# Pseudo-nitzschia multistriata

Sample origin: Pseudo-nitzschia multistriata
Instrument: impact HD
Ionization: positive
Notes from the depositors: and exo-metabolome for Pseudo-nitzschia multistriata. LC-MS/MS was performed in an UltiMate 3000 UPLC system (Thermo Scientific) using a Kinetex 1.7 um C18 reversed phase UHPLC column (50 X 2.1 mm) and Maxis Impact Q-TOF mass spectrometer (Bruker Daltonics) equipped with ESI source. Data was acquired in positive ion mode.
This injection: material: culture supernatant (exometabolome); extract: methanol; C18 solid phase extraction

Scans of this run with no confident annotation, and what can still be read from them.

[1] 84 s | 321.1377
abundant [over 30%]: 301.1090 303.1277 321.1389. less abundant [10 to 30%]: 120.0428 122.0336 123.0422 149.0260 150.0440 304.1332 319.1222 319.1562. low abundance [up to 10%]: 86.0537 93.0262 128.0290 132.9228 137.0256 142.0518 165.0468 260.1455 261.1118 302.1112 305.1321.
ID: Losses from the precursor: H2O to 303.1277.

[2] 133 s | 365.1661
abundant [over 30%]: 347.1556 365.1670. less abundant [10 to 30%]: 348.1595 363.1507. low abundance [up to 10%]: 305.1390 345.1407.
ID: Ranked ion formulas (unconfirmed): C13H25N4O8+ 0.12. Losses from the precursor: H2O to 347.1556.

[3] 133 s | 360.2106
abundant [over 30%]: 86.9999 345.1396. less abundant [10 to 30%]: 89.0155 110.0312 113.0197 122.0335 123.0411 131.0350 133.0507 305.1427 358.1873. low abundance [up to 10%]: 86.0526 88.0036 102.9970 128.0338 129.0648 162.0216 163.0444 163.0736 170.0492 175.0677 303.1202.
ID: By mass alone: 133.0507 C6H5N4+, 128.0338 C5H6NO3+.

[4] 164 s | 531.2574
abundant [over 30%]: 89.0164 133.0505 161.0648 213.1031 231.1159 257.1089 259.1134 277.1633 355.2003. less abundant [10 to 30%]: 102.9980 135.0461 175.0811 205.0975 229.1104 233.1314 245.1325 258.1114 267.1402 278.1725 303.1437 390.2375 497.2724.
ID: Losses from the precursor: C2H8NO4P to 390.2375. By mass alone: 133.0505 C6H5N4+.

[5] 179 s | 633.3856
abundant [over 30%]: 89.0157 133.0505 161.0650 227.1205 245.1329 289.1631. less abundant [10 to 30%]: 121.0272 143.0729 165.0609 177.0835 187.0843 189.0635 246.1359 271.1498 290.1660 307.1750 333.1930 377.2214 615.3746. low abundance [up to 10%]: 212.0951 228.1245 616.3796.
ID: Losses from the precursor: H2O to 615.3746. By mass alone: 133.0505 C6H5N4+.

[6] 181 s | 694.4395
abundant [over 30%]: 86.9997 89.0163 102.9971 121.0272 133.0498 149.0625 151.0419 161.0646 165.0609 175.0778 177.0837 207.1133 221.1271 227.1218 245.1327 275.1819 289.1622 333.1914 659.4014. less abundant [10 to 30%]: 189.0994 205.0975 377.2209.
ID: Losses from the precursor: H2O + NH3 to 659.4014. By mass alone: 133.0498 C5H9O4+.

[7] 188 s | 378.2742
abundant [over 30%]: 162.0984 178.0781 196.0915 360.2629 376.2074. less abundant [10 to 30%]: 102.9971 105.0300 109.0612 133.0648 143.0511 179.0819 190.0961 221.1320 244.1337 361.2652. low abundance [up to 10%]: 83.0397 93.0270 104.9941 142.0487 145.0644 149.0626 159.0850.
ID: Losses from the precursor: H2O to 360.2629. By mass alone: 145.0644 C10H9O+.

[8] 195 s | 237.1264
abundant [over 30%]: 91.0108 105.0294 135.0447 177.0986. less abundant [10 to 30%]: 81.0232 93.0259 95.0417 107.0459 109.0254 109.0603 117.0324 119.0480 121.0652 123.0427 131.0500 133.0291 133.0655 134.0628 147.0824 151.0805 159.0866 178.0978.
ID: By mass alone: 121.0652 C8H9O+.

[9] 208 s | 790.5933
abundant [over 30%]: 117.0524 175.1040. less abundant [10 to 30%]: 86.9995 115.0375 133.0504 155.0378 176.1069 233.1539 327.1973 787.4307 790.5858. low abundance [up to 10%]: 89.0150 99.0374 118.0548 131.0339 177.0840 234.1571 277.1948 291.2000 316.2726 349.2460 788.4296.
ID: By mass alone: 133.0504 C6H5N4+, 131.0339 C5H7O4+.

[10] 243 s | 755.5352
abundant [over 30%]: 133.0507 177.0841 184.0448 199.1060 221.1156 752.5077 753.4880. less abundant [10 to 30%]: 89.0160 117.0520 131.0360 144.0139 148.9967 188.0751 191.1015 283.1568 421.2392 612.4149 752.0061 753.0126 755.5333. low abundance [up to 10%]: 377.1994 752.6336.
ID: By mass alone: 133.0507 C6H5N4+.

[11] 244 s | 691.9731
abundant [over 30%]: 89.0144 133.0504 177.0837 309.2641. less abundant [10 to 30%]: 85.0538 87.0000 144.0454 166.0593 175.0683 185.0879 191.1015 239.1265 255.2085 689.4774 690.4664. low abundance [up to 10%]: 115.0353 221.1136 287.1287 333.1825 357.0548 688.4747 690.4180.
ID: By mass alone: 133.0504 C6H5N4+.

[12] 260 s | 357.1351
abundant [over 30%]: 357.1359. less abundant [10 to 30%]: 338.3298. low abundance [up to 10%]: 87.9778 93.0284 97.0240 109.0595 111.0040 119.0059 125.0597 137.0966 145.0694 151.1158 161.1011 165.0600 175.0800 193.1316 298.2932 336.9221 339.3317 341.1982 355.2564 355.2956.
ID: By mass alone: 137.0966 C9H13O+, 125.0597 C7H9O2+.

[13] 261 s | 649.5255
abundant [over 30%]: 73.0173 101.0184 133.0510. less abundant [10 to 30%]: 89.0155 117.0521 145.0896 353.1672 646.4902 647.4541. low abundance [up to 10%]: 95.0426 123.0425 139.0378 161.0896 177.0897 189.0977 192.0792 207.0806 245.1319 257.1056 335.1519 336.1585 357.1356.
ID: By mass alone: 133.0510 C6H5N4+.

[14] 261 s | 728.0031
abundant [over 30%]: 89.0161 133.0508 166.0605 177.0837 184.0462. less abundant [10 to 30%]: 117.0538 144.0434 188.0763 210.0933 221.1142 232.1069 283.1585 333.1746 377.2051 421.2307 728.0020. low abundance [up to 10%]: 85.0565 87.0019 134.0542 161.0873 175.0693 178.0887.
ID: By mass alone: 166.0605 C7H8N3O2+, 133.0508 C6H5N4+.

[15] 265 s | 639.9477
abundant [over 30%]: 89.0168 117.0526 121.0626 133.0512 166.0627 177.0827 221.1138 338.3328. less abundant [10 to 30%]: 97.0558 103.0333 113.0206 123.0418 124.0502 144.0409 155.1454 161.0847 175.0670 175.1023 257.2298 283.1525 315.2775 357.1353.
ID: By mass alone: 133.0512 C6H5N4+, 124.0502 C5H6N3O+.
